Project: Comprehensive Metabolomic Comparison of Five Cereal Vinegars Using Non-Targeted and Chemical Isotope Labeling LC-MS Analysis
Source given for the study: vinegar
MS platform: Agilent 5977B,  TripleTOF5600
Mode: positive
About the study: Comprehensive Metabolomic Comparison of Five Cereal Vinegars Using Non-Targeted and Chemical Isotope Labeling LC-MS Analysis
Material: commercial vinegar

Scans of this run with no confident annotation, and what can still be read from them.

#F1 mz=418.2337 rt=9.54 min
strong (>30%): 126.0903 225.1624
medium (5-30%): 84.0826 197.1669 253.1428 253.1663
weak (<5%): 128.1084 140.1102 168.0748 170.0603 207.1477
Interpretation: The ion is C22H32N3O5+. This ion alone may not settle the call.

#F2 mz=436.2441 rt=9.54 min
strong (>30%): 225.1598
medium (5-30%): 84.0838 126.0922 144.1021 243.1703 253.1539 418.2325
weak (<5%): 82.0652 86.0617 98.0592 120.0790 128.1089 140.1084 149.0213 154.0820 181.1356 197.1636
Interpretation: Likely formula C22H33N3O6 ([M+H]+, ion C22H34N3O6+). (p = 0.89).
Assigned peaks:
- 126.0922 C7H12NO+
- 144.1021 C7H14NO2+
- 225.1598 C12H21N2O2+
- 243.1703 C12H23N2O3+
- 253.1539 C13H21N2O3+
- 418.2325 C22H32N3O5+ loss of H2O

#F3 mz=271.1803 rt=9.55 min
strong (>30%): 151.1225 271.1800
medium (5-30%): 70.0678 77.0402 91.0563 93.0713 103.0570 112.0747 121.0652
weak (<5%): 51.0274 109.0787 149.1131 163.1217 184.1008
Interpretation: Ranked ion formulas (unconfirmed): C17H23N2O+ (44% of fragment height). If right, neutral C17H22N2O, [M+H]+. If C17H23N2O+: fragment formulas: 151.1225 C9H15N2+, 121.0652 C8H9O+, 112.0747 C6H10NO+.

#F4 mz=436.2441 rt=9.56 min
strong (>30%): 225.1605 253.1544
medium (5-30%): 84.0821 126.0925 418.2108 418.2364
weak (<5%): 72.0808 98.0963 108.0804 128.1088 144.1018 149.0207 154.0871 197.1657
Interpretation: Likely formula C22H33N3O6 ([M+H]+, ion C22H34N3O6+). (p = 0.90).
Assigned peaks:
- 84.0821 C5H10N+
- 126.0925 C7H12NO+
- 197.1657 C11H21N2O+
- 225.1605 C12H21N2O2+
- 253.1544 C13H21N2O3+
- 418.2364 C22H32N3O5+ loss of H2O

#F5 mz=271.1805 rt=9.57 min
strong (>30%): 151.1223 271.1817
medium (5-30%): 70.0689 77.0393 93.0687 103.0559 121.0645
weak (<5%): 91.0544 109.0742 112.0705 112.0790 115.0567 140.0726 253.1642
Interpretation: Ranked ion formulas (unconfirmed): C17H23N2O+ (45% of fragment height). If right, neutral C17H22N2O, [M+H]+. If C17H23N2O+: main product ions: 151.1223 C9H15N2+, 121.0645 C8H9O+, 91.0544 C7H7+, 77.0393 C6H5+.

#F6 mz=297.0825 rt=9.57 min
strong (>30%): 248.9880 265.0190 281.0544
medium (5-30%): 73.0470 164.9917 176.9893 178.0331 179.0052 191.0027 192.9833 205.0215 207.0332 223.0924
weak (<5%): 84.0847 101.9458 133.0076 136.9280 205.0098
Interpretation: Reads as siloxane background ion. (p = 0.95)

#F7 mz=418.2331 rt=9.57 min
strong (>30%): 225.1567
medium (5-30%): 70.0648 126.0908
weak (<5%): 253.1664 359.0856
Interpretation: The ion is C22H32N3O5+. This ion alone may not settle the call. Some main peaks are unassigned, so the spectrum may be mixed.

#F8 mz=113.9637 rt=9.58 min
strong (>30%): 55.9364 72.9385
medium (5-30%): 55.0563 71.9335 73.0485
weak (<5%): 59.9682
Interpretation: Reads as inorganic or metal-containing ion. (p = 0.80)

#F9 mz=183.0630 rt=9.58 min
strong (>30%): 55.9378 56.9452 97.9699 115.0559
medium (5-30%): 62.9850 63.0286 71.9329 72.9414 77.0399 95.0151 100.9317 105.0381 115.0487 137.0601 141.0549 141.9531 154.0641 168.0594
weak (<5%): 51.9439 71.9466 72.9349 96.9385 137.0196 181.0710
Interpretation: The ion is C7H12NaO4+. This ion alone may not settle the call. Some main peaks are unassigned, so the spectrum may be mixed.

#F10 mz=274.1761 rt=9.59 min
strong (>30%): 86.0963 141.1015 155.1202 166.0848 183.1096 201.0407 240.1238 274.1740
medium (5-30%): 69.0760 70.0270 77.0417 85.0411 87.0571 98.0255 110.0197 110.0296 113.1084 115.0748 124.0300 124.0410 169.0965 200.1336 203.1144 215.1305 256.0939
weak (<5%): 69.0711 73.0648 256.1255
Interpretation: Small ions: 113.1084 C6H13N2+, 86.0963 C5H12N+. Often a marker: 86.0963 (leucine or isoleucine immonium); isomers are possible.

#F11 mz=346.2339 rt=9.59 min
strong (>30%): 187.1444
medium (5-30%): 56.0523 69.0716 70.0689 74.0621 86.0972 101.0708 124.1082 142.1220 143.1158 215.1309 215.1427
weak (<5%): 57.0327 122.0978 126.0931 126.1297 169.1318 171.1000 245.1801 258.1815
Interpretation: Tentatively Thr-Ile-Leu, CCC(C)C(NC(=O)C(N)C(C)O)C(=O)NC(CC(C)C)C(=O)O or a related isomer (C16H31N3O5, [M+H]+). Likely class: Polypeptides. (p = 0.51).
Ranked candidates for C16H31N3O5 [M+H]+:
- Thr-Ile-Leu, CCC(C)C(NC(=O)C(N)C(C)O)C(=O)NC(CC(C)C)C(=O)O: 0.04
- Thr-Ile-Ile, CCC(C)C(NC(=O)C(NC(=O)C(N)C(C)O)C(C)CC)C(=O)O: 0.04
- Thr-Leu-Leu, CC(C)CC(NC(=O)C(CC(C)C)NC(=O)C(N)C(C)O)C(=O)O: 0.04
- Thr-Leu-Ile, CCC(C)C(NC(=O)C(CC(C)C)NC(=O)C(N)C(C)O)C(=O)O: 0.04
- none of these: 0.84
Assigned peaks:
- 86.0972 C5H12N+
- 101.0708 C4H9N2O+
- 142.1220 C8H16NO+
- 187.1444 C9H19N2O2+
- 215.1309 C14H17NO+•
- 215.1427 C15H19O+

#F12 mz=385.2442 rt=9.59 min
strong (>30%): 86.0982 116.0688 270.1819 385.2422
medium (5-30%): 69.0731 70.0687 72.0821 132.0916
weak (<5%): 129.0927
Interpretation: The ion is C18H33N4O5+. This scan alone may not settle the call.

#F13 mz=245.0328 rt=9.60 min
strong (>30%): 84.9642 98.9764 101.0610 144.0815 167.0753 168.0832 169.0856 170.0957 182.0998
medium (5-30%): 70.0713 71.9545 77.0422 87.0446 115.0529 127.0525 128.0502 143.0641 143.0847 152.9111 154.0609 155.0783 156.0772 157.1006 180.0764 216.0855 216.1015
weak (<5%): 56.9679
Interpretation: Precursor loses C6H10O4 to 98.9764. Small ions: 154.0609 C6H8N3O2+, 101.0610 C5H9O2+, 87.0446 C4H7O2+.

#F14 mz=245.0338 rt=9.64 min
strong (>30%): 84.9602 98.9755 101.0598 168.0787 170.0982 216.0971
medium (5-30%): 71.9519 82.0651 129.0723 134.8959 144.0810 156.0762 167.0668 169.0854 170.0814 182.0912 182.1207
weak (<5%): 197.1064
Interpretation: Precursor loses C6H10O4 to 98.9755. Small ions: 82.0651 C5H8N+.

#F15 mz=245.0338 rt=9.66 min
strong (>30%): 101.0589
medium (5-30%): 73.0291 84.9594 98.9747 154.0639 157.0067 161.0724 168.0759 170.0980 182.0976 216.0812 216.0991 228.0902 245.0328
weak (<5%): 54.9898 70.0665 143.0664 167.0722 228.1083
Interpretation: Small ions: 73.0291 C3H5O2+.

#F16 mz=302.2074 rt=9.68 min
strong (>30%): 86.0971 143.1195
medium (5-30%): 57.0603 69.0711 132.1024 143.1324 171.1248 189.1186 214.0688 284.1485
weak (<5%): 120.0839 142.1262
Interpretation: Best ion formula, uncertain: C14H28N3O4+. (p = 0.64).
Ranked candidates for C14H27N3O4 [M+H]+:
- Gly-Ile-Ile, CCC(C)C(NC(=O)C(NC(=O)CN)C(C)CC)C(=O)O: 0.17
- CC(C)CC(N)C(=O)NCC(=O)NC(CC(C)C)C(=O)O: 0.10
- Gly-Leu-Ile, CCC(C)C(NC(=O)C(CC(C)C)NC(=O)CN)C(=O)O: 0.07
- Ile-Gly-Ile, CCC(C)C(N)C(=O)NCC(=O)NC(C(=O)O)C(C)CC: 0.06
- Gly-Ile-Leu, CCC(C)C(NC(=O)CN)C(=O)NC(CC(C)C)C(=O)O: 0.06
- none of these: 0.54
Assigned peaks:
- 69.0711 C5H9+
- 86.0971 C5H12N+
- 132.1024 C6H14NO2+

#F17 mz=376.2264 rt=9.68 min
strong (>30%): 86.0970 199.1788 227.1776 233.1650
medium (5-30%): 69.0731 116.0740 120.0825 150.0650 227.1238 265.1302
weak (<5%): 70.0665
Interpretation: Tentatively Leu-Ile-Met, CCC(C)C(NC(=O)C(N)CC(C)C)C(=O)NC(CCSC)C(=O)O or a related isomer (C17H33N3O4S, [M+H]+). This scan alone may not settle the call. (p = 0.51).
Assigned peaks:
- 86.0970 C5H12N+
- 233.1650 C14H21N2O+

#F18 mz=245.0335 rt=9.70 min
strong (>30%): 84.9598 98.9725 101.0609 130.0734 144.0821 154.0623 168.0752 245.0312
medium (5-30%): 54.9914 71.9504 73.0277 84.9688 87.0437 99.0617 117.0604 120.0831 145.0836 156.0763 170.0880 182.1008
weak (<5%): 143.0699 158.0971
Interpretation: Small ions: 101.0609 C5H9O2+, 87.0437 C4H7O2+, 73.0277 C3H5O2+.

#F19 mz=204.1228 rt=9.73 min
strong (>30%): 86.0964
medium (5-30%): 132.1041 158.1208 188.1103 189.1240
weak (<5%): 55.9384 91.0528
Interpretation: Best ion formula, uncertain: C9H18NO4+. This ion alone may not settle the call. (p = 0.85).
Assigned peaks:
- 86.0964 C5H12N+
